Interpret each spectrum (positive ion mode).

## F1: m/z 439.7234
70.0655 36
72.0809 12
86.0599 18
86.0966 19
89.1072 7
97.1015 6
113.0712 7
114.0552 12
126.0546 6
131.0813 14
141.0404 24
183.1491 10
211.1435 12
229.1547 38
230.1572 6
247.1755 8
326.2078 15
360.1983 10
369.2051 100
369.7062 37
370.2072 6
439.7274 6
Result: Small ions: 131.0813 C5H11N2O2+, 126.0546 C6H8NO2+, 114.0552 C5H8NO2+, 113.0712 C5H9N2O+, 97.1015 C7H13+, 89.1072 C4H13N2+, 86.0966 C5H12N+, 86.0599 C4H8NO+, 72.0809 C4H10N+, 70.0655 C4H8N+. Commonly read as 86.0966 (leucine or isoleucine immonium), 70.0655 (proline immonium), though other structures fit. No confident formula. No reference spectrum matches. It comes off at 4.3 min.

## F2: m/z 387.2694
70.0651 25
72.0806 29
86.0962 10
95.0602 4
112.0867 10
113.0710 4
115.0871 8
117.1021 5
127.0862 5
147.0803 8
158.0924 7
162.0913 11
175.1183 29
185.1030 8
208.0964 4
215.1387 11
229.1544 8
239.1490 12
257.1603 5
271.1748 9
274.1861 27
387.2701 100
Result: Ion C17H35N6O4+, likely [M+H]+ of C17H34N6O4; structure open. Likely class: Polypeptides. It comes off at 1.2 min.
Possible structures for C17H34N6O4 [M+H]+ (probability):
- Val-Arg-Ile, CCC(C)C(NC(=O)C(CCCN=C(N)N)NC(=O)C(N)C(C)C)C(=O)O 10%
- Val-Arg-Leu, CC(C)CC(NC(=O)C(CCCN=C(N)N)NC(=O)C(N)C(C)C)C(=O)O 9%
- other 81%
Assigned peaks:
- m/z 70.0651 C4H8N+
- m/z 72.0806 C4H10N+
- m/z 86.0962 C5H12N+
- m/z 95.0602 C5H7N2+
- m/z 112.0867 C5H10N3+
- m/z 113.0710 C5H9N2O+
- m/z 115.0871 C5H11N2O+
- m/z 117.1021 C5H13N2O+
- m/z 127.0862 C6H11N2O+
- m/z 147.0803 C10H11O+
- m/z 158.0924 C6H12N3O2+
- m/z 162.0913 C10H12NO+
- m/z 175.1183 C6H15N4O2+
- m/z 185.1030 C7H13N4O2+
- m/z 208.0964 C11H14NO3+
- m/z 215.1387 C10H19N2O3+
- m/z 229.1544 C11H21N2O3+
- m/z 239.1490 C11H19N4O2+
- m/z 257.1603 C11H21N4O3+
- m/z 274.1861 C11H24N5O3+
- m/z 387.2701 precursor

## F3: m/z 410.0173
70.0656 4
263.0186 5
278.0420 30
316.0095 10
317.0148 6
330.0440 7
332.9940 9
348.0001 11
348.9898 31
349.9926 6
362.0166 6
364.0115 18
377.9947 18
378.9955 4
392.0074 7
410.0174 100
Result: Precursor loses H2O to 392.0074, CH2O2 to 364.0115. Small ions: 70.0656 C4H8N+. No confident formula. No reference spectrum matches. It comes off at 6.4 min.

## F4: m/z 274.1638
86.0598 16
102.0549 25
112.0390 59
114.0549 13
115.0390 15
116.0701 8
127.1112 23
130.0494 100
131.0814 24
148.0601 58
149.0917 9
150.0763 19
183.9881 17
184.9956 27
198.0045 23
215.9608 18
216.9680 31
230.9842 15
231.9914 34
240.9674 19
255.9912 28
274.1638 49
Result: Ion C13H24NO5+, likely [M+H]+ of C13H23NO5; structure open. This scan alone may not settle the call. It comes off at 6.7 min.
Possible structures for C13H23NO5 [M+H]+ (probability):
- Glu-C8:0, CCCCCCCC(=O)NC(CCC(=O)O)C(=O)O 30%
- other 70%
Assigned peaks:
- m/z 86.0598 C4H8NO+
- m/z 102.0549 C4H8NO2+
- m/z 112.0390 C5H6NO2+
- m/z 114.0549 C5H8NO2+
- m/z 115.0390 C5H7O3+
- m/z 116.0701 C5H10NO2+
- m/z 127.1112 C8H15O+
- m/z 130.0494 C5H8NO3+
- m/z 148.0601 C5H10NO4+
- m/z 150.0763 C5H12NO4+
- m/z 274.1638 precursor

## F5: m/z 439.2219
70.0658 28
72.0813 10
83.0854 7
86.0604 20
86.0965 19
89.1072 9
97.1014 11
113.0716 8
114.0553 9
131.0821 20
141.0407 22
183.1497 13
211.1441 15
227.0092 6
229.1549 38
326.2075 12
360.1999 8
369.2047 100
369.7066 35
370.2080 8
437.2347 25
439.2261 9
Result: Small ions: 114.0553 C5H8NO2+, 113.0716 C5H9N2O+, 97.1014 C7H13+, 89.1072 C4H13N2+, 86.0965 C5H12N+, 86.0604 C4H8NO+, 83.0854 C6H11+, 72.0813 C4H10N+, 70.0658 C4H8N+. Commonly read as 86.0965 (leucine or isoleucine immonium), 70.0658 (proline immonium), though other structures fit. No confident formula. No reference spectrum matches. It comes off at 4.3 min.

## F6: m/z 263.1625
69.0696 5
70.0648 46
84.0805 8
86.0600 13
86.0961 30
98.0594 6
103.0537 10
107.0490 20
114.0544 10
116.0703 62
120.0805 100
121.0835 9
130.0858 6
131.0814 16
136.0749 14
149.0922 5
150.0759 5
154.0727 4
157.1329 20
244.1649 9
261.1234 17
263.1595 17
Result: Small ions: 107.0490 C7H7O+, 103.0537 C8H7+, 86.0961 C5H12N+, 86.0600 C4H8NO+, 84.0805 C5H10N+, 70.0648 C4H8N+. Commonly read as 86.0961 (leucine or isoleucine immonium), 70.0648 (proline immonium), though other structures fit. No confident formula. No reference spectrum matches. It comes off at 1.7 min.

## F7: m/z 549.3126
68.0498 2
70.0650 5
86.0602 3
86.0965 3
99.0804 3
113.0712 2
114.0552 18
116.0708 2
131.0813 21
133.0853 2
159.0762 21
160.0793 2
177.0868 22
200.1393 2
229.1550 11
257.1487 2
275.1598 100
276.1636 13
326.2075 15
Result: The ion at 275.1598 would be the monomer if this is a proton-bound dimer. Small ions: 159.0762 C6H11N2O3+, 131.0813 C5H11N2O2+, 114.0552 C5H8NO2+. No confident formula. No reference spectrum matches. It comes off at 5.0 min.

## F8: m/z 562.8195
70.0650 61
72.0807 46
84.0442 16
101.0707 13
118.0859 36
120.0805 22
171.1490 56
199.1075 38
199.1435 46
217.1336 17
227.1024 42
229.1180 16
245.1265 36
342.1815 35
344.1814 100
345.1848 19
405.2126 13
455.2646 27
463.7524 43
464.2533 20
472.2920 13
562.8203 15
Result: Small ions: 171.1490 C9H19N2O+, 120.0805 C8H10N+, 118.0859 C5H12NO2+, 101.0707 C4H9N2O+, 84.0442 C4H6NO+, 72.0807 C4H10N+, 70.0650 C4H8N+. Commonly read as 120.0805 (phenylalanine immonium), 84.0442 (glutamate or glutamine fragment), 70.0650 (proline immonium), though other structures fit. No confident formula. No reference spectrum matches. It comes off at 6.8 min.

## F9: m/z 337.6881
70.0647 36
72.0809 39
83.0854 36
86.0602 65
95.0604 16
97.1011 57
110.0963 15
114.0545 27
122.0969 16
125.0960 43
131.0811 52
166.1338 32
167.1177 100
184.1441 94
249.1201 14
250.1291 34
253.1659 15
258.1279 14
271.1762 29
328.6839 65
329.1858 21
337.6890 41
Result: Small ions: 131.0811 C5H11N2O2+, 125.0960 C8H13O+, 122.0969 C8H12N+, 114.0545 C5H8NO2+, 110.0963 C7H12N+, 97.1011 C7H13+, 95.0604 C5H7N2+, 86.0602 C4H8NO+, 83.0854 C6H11+, 72.0809 C4H10N+, 70.0647 C4H8N+. Commonly read as 70.0647 (proline immonium), though other structures fit. No confident formula. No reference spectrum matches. It comes off at 2.7 min.

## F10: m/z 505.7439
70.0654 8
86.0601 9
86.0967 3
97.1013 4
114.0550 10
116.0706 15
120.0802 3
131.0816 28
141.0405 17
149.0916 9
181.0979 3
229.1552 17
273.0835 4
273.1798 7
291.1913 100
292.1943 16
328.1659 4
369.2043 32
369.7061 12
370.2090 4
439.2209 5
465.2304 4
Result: Small ions: 149.0916 C5H13N2O3+, 131.0816 C5H11N2O2+, 116.0706 C5H10NO2+, 114.0550 C5H8NO2+, 86.0601 C4H8NO+, 70.0654 C4H8N+. No confident formula. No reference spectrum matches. It comes off at 4.3 min.

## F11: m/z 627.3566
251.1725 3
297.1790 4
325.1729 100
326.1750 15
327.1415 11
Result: Best ion formula, uncertain: C28H52N4NaO10+. This ion alone may not settle the call. It comes off at 7.0 min.

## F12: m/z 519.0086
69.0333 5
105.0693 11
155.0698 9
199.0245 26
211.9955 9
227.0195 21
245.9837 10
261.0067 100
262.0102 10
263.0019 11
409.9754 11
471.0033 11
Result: Small ions: 105.0693 C8H9+, 69.0333 C4H5O+. No confident formula. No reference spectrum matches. It comes off at 10.5 min.

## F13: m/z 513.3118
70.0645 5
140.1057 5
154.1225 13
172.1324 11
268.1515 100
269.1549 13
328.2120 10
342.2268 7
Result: Best ion formula, uncertain: C24H46N2NaO8+. This ion alone may not settle the call. It comes off at 7.6 min.
Assigned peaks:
- m/z 70.0645 C4H8N+
- m/z 154.1225 C9H16NO+
- m/z 172.1324 C9H18NO2+
- m/z 268.1515 C12H23NNaO4+
- m/z 328.2120 C17H30NO5+
- m/z 342.2268 C18H32NO5+

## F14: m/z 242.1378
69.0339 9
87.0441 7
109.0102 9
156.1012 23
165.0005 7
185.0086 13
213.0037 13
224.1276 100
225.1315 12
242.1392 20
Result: Ion C12H20NO4+, likely [M+H]+ of C12H19NO4; structure open. It comes off at 6.3 min.
Assigned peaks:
- m/z 69.0339 C4H5O+
- m/z 87.0441 C4H7O2+
- m/z 156.1012 C8H14NO2+
- m/z 224.1276 C12H18NO3+
- m/z 242.1392 precursor

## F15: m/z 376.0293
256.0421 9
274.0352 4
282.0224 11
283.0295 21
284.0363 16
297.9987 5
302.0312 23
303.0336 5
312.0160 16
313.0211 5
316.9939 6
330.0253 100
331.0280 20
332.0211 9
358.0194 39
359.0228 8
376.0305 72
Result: Ion C17H14NO5S2+, likely [M+H]+ of C17H13NO5S2; structure open. It comes off at 7.8 min.
Assigned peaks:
- m/z 256.0421 C14H10NO2S+
- m/z 274.0352 C14H12NOS2+
- m/z 282.0224 C15H8NO3S+
- m/z 283.0295 C15H9NO3S+•
- m/z 284.0363 C15H10NO3S+
- m/z 297.9987 C15H8NO2S2+
- m/z 302.0312 C15H12NO2S2+
- m/z 316.9939 C15H9O4S2+
- m/z 330.0253 C16H12NO3S2+
- m/z 358.0194 C17H12NO4S2+
- m/z 376.0305 precursor

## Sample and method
Organism or sample type: Burkholderia cenocepacia
Instrument: impact II
Sample metadata: medium: M9 minimal medium; genotype: hmgA mutant (pyomelanin-producing); method: positive mode, impact II; extract: C18 SPE; strain: K56-2
Title: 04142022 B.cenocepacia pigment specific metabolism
